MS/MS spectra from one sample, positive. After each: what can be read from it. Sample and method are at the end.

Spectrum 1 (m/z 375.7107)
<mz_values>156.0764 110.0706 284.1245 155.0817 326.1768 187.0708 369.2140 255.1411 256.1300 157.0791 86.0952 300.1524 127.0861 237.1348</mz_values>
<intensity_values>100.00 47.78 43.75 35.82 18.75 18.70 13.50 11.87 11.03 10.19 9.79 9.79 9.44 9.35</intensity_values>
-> Low-mass fragments fit 156.0764 C6H10N3O2+, 155.0817 C7H11N2O2+, 110.0706 C5H8N3+. Often a marker: 110.0706 (histidine immonium); isomers are possible. tR 185 s.

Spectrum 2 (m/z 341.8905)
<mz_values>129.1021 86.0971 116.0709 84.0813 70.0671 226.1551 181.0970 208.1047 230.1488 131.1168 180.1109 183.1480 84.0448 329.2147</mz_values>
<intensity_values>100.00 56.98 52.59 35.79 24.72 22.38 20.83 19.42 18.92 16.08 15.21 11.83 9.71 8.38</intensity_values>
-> Low-mass fragments fit 129.1021 C6H13N2O+, 116.0709 C5H10NO2+, 84.0813 C5H10N+, 84.0448 C4H6NO+. Often a marker: 84.0813 (lysine or pipecolate immonium); isomers are possible. tR 193 s.

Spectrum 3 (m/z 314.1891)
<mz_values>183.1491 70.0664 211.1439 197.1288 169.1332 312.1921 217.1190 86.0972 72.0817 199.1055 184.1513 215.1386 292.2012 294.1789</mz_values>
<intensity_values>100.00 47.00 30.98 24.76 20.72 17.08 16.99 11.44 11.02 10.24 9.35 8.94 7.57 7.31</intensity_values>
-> Low-mass fragments fit 169.1332 C9H17N2O+. tR 194 s.

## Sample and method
Source given for the study: food metagenome
Mass spectrometer: maXis
Material: Cheese_cow_hard
Method: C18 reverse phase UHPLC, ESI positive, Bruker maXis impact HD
Extract: ethanol-water (19:1)
Setting: solid material, frozen
Data set: GFOP - Food - Beverage - Data set 1
